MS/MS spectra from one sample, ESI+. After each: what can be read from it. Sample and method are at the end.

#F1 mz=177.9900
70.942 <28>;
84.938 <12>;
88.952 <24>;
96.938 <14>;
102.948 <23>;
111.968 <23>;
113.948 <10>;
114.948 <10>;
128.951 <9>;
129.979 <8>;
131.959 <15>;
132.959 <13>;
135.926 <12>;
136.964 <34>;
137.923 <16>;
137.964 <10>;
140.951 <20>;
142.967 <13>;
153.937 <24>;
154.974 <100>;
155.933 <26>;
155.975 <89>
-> Likely inorganic or metal-containing ion. (p = 0.80). tR 355 s.

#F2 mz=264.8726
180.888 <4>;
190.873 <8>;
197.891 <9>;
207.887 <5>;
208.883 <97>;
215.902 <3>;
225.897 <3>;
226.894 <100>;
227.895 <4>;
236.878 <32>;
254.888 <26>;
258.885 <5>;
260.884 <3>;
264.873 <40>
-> Likely inorganic or metal-containing ion. (p = 0.80). tR 355 s.

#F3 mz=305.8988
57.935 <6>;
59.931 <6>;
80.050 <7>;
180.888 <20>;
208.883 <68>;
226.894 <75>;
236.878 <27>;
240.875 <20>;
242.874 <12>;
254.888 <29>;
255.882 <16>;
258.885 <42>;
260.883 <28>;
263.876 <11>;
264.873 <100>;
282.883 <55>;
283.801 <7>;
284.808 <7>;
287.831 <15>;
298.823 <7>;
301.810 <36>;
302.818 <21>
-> Likely inorganic or metal-containing ion. (p = 0.80). tR 356 s.

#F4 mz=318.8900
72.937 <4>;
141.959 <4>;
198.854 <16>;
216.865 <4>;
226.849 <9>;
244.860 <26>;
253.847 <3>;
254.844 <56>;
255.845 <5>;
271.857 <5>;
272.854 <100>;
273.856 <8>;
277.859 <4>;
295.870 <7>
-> Likely inorganic or metal-containing ion. (p = 0.80). tR 356 s.

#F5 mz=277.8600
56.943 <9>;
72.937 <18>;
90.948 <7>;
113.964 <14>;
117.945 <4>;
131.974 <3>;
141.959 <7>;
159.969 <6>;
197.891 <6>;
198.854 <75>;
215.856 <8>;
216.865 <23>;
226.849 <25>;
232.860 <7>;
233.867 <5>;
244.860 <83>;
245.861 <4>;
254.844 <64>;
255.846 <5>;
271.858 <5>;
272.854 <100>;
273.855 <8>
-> Likely inorganic or metal-containing ion. (p = 0.80). tR 356 s.

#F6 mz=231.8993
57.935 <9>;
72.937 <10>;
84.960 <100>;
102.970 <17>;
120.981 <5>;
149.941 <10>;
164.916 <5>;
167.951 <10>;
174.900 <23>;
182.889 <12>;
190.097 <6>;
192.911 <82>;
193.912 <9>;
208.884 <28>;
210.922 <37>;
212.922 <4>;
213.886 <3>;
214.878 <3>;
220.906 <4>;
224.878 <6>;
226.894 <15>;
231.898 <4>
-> Likely inorganic or metal-containing ion. (p = 0.80). tR 357 s.

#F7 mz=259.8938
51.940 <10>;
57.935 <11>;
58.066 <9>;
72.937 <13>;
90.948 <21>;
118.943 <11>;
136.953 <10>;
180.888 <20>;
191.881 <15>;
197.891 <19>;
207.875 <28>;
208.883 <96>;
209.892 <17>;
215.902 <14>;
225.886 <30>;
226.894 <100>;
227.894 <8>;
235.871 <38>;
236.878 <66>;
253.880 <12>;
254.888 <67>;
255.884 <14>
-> Likely inorganic or metal-containing ion. (p = 0.80). tR 357 s.

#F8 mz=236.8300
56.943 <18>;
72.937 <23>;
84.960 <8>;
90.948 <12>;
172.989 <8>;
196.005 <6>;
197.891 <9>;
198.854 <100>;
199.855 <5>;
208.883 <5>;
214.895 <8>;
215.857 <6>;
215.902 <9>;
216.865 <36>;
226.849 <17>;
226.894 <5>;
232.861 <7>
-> Likely inorganic or metal-containing ion. (p = 0.65). tR 358 s.

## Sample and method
Mass spectrometer: Q Exactive
Method: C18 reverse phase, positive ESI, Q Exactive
Run type: blank
Dataset: ABX 3D Mouse Plates 17-21
Keywords: Antibiotics, mouse models
